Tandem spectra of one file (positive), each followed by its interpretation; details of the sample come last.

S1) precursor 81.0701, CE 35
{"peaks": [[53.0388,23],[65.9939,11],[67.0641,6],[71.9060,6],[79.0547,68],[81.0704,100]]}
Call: Ion formula probably C6H9+. It comes off at 107 s.

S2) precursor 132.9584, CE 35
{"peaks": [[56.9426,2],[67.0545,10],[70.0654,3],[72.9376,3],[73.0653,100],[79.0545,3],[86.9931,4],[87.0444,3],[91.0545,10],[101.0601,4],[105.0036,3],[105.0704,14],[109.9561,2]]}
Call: Unknown. It comes off at 107 s.

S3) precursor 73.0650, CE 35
{"peaks": [[53.0389,7],[55.0546,100,"C4H7+ (H2O lost)"],[58.0417,8],[71.2190,6],[73.0653,42,"C4H9O+ precursor"]]}
Call: Likely formula C4H8O ([M+H]+, ion C4H9O+). Class: Organooxygen compounds. It comes off at 109 s.
Possible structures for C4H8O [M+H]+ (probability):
  Butanone, CCC(C)=O 0.47
  2-methylpropanal, CC(C)C=O 0.11
  other 0.42

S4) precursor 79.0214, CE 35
{"peaks": [[53.6828,4],[61.0110,18,"C2H5S+ (H2O lost)"],[61.9606,4],[62.0189,7],[63.9982,100],[64.1971,4],[79.0217,72,"C2H7OS+ precursor"]]}
Call: Dimethyl sulfoxide, C[S+](C)[O-]; C2H6OS, [M+H]+. No standard was run. It comes off at 110 s.
Possible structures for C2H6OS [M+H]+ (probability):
  Dimethyl sulfoxide, C[S+](C)[O-] 0.90
  other 0.10

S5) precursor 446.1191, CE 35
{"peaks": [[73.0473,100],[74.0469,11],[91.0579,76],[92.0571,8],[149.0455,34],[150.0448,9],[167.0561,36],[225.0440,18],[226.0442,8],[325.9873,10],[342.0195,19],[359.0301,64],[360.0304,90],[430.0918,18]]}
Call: Likely siloxane background ion. It comes off at 112 s.

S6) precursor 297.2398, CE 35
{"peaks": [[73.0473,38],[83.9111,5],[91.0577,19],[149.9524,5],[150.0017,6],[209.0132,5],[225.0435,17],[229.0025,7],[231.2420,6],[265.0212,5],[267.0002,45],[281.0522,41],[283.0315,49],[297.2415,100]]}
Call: The ion is C16H34NaO3+. This ion alone may not settle the call. Some main peaks are unassigned, so the spectrum may be mixed. The spectrum may be mixed. It comes off at 114 s.

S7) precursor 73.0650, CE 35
{"peaks": [[50.0798,7],[55.0546,100,"C4H7+ (H2O lost)"],[58.1903,7],[66.0447,7],[67.7389,8],[68.6925,7],[73.0653,64,"C4H9O+ precursor"]]}
Call: The ion is C4H9O+. It comes off at 114 s.
Possible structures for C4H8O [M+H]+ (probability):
  2-methylpropanal, CC(C)C=O 0.35
  Butanone, CCC(C)=O 0.14
  Butanal, CCCC=O 0.10
  other 0.41

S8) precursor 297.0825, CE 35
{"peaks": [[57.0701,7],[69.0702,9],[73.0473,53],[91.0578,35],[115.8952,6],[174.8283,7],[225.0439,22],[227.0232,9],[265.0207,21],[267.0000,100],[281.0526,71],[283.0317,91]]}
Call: Fragments with one fitting formula: 69.0702 C5H9+, 57.0701 C4H9+. It comes off at 115 s.

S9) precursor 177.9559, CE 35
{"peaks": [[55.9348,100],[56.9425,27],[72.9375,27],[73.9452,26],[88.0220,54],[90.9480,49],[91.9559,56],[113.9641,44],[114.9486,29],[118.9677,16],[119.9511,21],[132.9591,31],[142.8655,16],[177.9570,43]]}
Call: Likely inorganic or metal-containing ion. It comes off at 115 s.

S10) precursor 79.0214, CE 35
{"peaks": [[56.2484,4],[61.0111,20,"C2H5S+ (H2O lost)"],[62.0188,5],[63.2745,4],[63.9982,100],[79.0217,75,"C2H7OS+ precursor"]]}
Call: Dimethyl sulfoxide, C[S+](C)[O-]; C2H6OS, [M+H]+. No standard was run. It comes off at 115 s.
Possible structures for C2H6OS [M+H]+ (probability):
  Dimethyl sulfoxide, C[S+](C)[O-] 0.90
  other 0.10

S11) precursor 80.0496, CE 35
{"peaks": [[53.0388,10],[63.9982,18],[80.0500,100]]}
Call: Ion formula probably C5H6N+. It comes off at 115 s.

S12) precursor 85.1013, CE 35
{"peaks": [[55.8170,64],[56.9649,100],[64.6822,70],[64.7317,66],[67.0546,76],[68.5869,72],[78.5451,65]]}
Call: Ion formula probably C6H13+. Some main peaks are unassigned, so the spectrum may be mixed. The spectrum may be mixed. It comes off at 117 s.

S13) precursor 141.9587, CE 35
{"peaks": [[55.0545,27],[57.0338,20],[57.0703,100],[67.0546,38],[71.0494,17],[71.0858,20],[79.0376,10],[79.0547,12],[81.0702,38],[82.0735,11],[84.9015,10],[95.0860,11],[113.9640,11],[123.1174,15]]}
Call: Mass differences fit CO to 113.9640. It comes off at 117 s.

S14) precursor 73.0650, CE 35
{"peaks": [[50.5638,6],[55.0546,100,"C4H7+ (H2O lost)"],[58.0416,9],[73.0653,49,"C4H9O+ precursor"]]}
Call: Likely formula C4H8O ([M+H]+, ion C4H9O+). Class: Organooxygen compounds. It comes off at 120 s.
Possible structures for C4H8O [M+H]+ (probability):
  Butanone, CCC(C)=O 0.47
  2-methylpropanal, CC(C)C=O 0.11
  other 0.42

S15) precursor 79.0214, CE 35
{"peaks": [[60.3835,4],[61.0109,16,"C2H5S+ (H2O lost)"],[61.0286,5],[62.0188,6],[63.9982,100],[71.0164,4],[71.2352,4],[76.6061,3],[79.0217,63,"C2H7OS+ precursor"]]}
Call: Dimethyl sulfoxide, C[S+](C)[O-]; C2H6OS, [M+H]+. No standard was run. It comes off at 121 s.
Possible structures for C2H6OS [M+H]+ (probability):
  Dimethyl sulfoxide, C[S+](C)[O-] 0.90
  other 0.10

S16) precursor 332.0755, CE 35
{"peaks": [[70.0655,2],[81.0340,17,"C5H5O+"],[136.0625,100,"C5H6N5+ protonated adenine"]]}
Call: Likely Deoxyadenosine monophosphate, Nc1ncnc2c1ncn2C1CC(O)C(COP(=O)(O)O)O1 (C10H14N5O6P, [M+H]+). It comes off at 122 s.
Possible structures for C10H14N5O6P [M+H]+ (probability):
  Deoxyadenosine monophosphate, Nc1ncnc2c1ncn2C1CC(O)C(COP(=O)(O)O)O1 0.74
  Nc1ncc2ncn(C3CC(O)C(COP(=O)(O)O)O3)c2n1 0.03
  other 0.23

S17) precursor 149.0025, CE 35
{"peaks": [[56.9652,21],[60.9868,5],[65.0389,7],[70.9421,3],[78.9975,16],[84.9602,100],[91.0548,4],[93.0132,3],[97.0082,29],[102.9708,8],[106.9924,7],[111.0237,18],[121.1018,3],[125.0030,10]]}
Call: Probably not a sample metabolite as such: calcium adduct ion, CaC5H5N2O+. The spectrum may be mixed. It comes off at 124 s.

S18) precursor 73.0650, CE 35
{"peaks": [[51.9155,7],[52.5752,8],[53.0389,10],[55.0546,100,"C4H7+ (H2O lost)"],[60.1006,7],[60.8207,7],[62.8381,7],[64.4020,6],[69.5945,7],[73.0653,46,"C4H9O+ precursor"]]}
Call: The ion is C4H9O+. It comes off at 125 s.
Possible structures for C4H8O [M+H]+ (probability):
  2-methylpropanal, CC(C)C=O 0.14
  Butanone, CCC(C)=O 0.07
  Butanal, CCCC=O 0.04
  other 0.75

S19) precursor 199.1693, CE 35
{"peaks": [[55.0546,14,"C4H7+"],[57.0702,5,"C4H9+"],[67.0546,5,"C5H7+"],[69.0703,100,"C5H9+"],[71.0495,4,"C4H7O+"],[72.0448,3],[74.0969,10],[81.0702,3],[83.0861,7,"C6H11+"],[95.0858,2],[97.1018,2],[111.1174,37,"C8H15+ (C4H8O2 lost)"],[168.9750,3],[184.9697,2]]}
Call: Likely formula C12H22O2 ([M+H]+, ion C12H23O2+). It comes off at 127 s.

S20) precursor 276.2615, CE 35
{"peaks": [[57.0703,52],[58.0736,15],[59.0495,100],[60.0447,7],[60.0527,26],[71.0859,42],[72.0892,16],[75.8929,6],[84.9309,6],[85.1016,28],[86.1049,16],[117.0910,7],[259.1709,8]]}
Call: Likely formula C16H34O3 ([M+H]+, ion C16H35O3+). The selected precursor is its M+1 isotope peak. It comes off at 127 s.

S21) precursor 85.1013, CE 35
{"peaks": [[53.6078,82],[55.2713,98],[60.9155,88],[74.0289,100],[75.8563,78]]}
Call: Ion formula probably C6H13+. This scan alone may not settle the call. Some main peaks are unassigned, so the spectrum may be mixed. The spectrum may be mixed. It comes off at 128 s.

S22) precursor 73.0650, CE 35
{"peaks": [[52.1214,5],[53.0389,7],[53.7021,5],[55.0546,100,"C4H7+ (H2O lost)"],[64.7238,6],[69.1577,7],[73.0653,42,"C4H9O+ precursor"]]}
Call: Likely formula C4H8O ([M+H]+, ion C4H9O+). Class: Organooxygen compounds. It comes off at 131 s.
Possible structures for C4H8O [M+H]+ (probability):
  Butanone, CCC(C)=O 0.47
  2-methylpropanal, CC(C)C=O 0.11
  other 0.42

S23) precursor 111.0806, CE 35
{"peaks": [[55.0182,31,"C3H3O+ (C4H8 lost)"],[55.0545,55,"C4H7+ (C3H4O lost)"],[64.0009,15],[67.0546,29,"C5H7+ (C2H4O lost)"],[69.0338,17,"C4H5O+ (C3H6 lost)"],[69.0704,96,"C5H9+ (C2H2O lost)"],[75.9497,16],[77.0389,23,"C6H5+ (CH6O lost)"],[78.9974,34],[91.0546,38],[93.0702,70,"C7H9+ (H2O lost)"],[95.0494,50,"C6H7O+ (CH4 lost)"],[97.0081,34],[111.0811,100,"C7H11O+ precursor"]]}
Call: Likely formula C7H10O ([M+H]+, ion C7H11O+). The spectrum may be mixed. It comes off at 131 s.

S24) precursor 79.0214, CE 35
{"peaks": [[50.5166,5],[52.6630,4],[54.2791,4],[57.0754,5],[57.1421,4],[61.0109,17,"C2H5S+ (H2O lost)"],[61.0287,8],[61.5217,4],[62.0187,6],[63.9982,100],[64.9079,5],[69.6726,5],[69.9294,4],[79.0217,83,"C2H7OS+ precursor"]]}
Call: Likely Dimethyl sulfoxide, C[S+](C)[O-] (C2H6OS, [M+H]+). This scan alone may not settle the call. It comes off at 131 s.
Possible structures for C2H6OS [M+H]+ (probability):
  Dimethyl sulfoxide, C[S+](C)[O-] 0.84
  other 0.16

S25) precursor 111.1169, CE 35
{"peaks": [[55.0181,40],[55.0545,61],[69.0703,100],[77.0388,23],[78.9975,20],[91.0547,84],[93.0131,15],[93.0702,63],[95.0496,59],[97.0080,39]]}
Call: The ion is C8H15+. Some main peaks are unassigned, so the spectrum may be mixed. It comes off at 132 s.

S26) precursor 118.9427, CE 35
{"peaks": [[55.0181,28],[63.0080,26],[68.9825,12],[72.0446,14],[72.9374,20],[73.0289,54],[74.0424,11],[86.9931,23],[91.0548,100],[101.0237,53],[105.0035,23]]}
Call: Mass differences fit CH2O2 to 72.9374. It comes off at 133 s.

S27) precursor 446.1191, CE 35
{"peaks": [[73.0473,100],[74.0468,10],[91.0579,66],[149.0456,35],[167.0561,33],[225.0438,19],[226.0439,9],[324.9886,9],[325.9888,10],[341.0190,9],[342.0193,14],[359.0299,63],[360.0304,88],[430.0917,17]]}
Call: Likely siloxane background ion. It comes off at 134 s.

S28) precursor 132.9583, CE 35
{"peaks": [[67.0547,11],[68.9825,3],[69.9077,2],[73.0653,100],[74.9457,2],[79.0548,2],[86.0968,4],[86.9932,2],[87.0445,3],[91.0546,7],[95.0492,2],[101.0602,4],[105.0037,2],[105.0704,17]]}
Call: No confident match or formula. It comes off at 134 s.

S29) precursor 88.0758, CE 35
{"peaks": [[51.3103,4],[53.5968,4],[56.5875,4],[60.0447,4,"C2H6NO+ (C2H4 lost)"],[70.0655,30,"C4H8N+ (H2O lost)"],[72.4253,5],[88.0762,100,"C4H10NO+ precursor"]]}
Call: Likely formula C4H9NO ([M+H]+, ion C4H10NO+). It comes off at 135 s.

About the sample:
Species: Vibrio cholerae
MS platform: Thermo Fusion Orbitrap
Genotype: wild type
Material: bacterial cells
Strain: N16961 background
Method: rp pos
Sample metadata: sample source: Bacterial origin
Project: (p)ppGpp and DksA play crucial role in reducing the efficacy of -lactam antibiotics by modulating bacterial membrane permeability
